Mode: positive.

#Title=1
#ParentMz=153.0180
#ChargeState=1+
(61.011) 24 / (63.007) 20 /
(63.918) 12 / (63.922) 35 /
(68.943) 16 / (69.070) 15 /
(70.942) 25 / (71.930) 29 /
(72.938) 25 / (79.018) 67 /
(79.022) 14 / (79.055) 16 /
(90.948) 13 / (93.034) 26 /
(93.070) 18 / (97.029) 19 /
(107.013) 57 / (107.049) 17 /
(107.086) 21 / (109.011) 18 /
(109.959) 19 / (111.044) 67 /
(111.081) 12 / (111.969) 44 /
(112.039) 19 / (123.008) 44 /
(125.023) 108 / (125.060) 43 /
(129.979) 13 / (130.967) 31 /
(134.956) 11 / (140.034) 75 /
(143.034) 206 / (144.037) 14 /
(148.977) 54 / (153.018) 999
Fragments with one fitting formula: 125.023 C6H5O3+, 97.029 C5H5O2+, 93.034 C6H5O+, 79.018 C5H3O+. Observed at 85 s.

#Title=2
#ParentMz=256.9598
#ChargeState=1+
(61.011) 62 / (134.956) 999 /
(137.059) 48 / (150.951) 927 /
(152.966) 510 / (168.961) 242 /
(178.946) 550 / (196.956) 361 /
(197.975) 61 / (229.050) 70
Reads as inorganic or metal-containing ion. Observed at 87 s.

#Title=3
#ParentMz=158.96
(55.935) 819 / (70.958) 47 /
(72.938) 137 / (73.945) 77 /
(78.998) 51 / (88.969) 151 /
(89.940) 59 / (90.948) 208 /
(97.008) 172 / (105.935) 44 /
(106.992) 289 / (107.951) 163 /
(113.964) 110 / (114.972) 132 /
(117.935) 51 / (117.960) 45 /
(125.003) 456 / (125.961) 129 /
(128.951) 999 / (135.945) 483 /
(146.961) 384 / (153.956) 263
Reads as inorganic or metal-containing ion. Observed at 86 s.

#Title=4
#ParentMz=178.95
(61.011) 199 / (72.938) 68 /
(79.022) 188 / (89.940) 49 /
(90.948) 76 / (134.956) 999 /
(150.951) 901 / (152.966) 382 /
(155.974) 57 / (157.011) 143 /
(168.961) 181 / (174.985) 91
Reads as inorganic or metal-containing ion. Observed at 87 s.

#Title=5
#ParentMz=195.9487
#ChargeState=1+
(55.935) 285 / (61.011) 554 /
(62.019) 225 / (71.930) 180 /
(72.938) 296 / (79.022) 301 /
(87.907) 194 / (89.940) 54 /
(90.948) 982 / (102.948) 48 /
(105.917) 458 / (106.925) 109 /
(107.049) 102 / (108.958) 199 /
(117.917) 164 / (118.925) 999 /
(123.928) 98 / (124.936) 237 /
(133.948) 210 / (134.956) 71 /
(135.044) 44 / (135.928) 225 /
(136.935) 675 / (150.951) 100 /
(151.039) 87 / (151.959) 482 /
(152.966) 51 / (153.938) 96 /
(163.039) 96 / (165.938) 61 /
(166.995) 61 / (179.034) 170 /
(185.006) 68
Reads as inorganic or metal-containing ion. Observed at 84 s.

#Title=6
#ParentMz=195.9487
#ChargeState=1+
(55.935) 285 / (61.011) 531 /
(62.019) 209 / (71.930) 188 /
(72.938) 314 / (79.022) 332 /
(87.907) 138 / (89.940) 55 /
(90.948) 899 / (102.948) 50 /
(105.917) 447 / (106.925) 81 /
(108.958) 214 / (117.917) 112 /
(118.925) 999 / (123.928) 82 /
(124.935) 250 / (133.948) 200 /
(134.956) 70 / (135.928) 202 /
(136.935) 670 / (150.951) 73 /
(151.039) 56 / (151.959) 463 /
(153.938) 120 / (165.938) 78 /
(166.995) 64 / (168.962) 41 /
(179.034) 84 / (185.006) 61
Reads as inorganic or metal-containing ion. Observed at 87 s.

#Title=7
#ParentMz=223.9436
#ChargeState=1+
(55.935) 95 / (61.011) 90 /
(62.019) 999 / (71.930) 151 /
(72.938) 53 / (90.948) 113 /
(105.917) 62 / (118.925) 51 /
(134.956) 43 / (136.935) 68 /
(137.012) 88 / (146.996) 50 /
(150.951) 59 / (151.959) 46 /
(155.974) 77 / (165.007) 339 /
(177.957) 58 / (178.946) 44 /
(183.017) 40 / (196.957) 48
Reads as inorganic or metal-containing ion. Observed at 86 s.

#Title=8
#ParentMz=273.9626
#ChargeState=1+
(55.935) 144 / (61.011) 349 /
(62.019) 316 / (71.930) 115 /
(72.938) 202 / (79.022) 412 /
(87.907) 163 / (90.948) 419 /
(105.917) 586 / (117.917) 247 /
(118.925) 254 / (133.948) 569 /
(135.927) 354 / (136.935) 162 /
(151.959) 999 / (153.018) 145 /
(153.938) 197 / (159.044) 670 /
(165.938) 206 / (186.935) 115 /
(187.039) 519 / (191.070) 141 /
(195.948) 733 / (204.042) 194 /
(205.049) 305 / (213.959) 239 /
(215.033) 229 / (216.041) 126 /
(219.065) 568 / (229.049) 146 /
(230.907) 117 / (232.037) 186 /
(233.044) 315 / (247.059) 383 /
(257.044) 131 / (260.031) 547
Likely iron adduct ion: FeC11H8NO2S+. Observed at 86 s.

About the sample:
Species: Euphorbiaceae
Acquired on: Q-Exactive Plus
Preparation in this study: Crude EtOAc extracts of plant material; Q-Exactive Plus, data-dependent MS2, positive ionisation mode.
Material: plant crude extract
Method: Q-Exactive Plus, ddMS2, positive mode
Extract: ethyl acetate
Setting: New Caledonia
Study: New Caledonian Euphorbiaceae part1
Tags: euphorbiaceae, new-caledonia
MassIVE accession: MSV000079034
